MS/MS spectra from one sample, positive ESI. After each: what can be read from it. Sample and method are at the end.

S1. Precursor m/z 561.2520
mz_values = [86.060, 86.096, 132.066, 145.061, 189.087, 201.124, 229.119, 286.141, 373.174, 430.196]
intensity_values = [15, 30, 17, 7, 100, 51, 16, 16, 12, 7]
Small ions: 145.061 C5H9N2O3+, 132.066 C5H10NO3+, 86.096 C5H12N+, 86.060 C4H8NO+. Possible markers: 86.096 (leucine or isoleucine immonium). Tentative formulas, best first: C22H37N6O11+, score 0.10. Retention time: 101 s.

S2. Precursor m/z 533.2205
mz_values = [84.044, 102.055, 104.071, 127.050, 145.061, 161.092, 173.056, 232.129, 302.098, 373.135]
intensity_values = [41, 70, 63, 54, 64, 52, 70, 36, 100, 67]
ann = ["C4H6NO+", "C4H8NO2+", "C4H10NO2+", "C5H7N2O2+", "C5H9N2O3+", "C6H13N2O3+", "C6H9N2O4+", "C9H18N3O4+", "C11H16N3O7+", "C14H21N4O8+"]
Best ion formula, uncertain: C20H33N6O11+. Retention time: 101 s.

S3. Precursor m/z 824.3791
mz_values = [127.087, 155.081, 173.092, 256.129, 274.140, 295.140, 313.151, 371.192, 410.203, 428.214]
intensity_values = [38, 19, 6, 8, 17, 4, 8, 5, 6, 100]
Small ions: 173.092 C7H13N2O3+, 155.081 C7H11N2O2+, 127.087 C6H11N2O+. Retention time: 101 s.

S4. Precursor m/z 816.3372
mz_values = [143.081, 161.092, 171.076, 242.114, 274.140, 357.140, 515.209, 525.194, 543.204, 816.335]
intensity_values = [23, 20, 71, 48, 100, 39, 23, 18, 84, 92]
Small ions: 171.076 C7H11N2O3+, 161.092 C6H13N2O3+, 143.081 C6H11N2O2+. Retention time: 102 s.

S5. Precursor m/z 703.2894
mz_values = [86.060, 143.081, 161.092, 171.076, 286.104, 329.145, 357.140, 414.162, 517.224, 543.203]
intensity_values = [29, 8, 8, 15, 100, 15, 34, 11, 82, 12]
Small ions: 171.076 C7H11N2O3+, 161.092 C6H13N2O3+, 143.081 C6H11N2O2+, 86.060 C4H8NO+. Retention time: 103 s.

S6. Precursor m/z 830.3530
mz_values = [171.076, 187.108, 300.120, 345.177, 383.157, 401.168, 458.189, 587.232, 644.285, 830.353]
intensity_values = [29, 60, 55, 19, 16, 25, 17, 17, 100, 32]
Small ions: 171.076 C7H11N2O3+. Retention time: 104 s.

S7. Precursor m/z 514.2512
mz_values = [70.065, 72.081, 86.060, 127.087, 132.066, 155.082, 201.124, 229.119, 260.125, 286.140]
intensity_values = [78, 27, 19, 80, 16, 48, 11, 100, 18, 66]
Small ions: 155.082 C7H11N2O2+, 132.066 C5H10NO3+, 127.087 C6H11N2O+, 86.060 C4H8NO+, 72.081 C4H10N+, 70.065 C4H8N+. Possible markers: 70.065 (proline immonium). Tentative formulas, best first: C22H36N5O9+, score 0.19. Retention time: 105 s.

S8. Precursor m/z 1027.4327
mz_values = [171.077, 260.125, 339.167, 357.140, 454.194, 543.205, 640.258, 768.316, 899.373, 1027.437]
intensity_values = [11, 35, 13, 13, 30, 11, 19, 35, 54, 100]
Small ions: 171.077 C7H11N2O3+. Retention time: 105 s.

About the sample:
Organism or sample type: Burkholderia
MS platform: Orbitrap ID-X
Medium: 2S4G
Method: Orbitrap ID-X LC-MS/MS
Extract: methanol pellet extraction
Study: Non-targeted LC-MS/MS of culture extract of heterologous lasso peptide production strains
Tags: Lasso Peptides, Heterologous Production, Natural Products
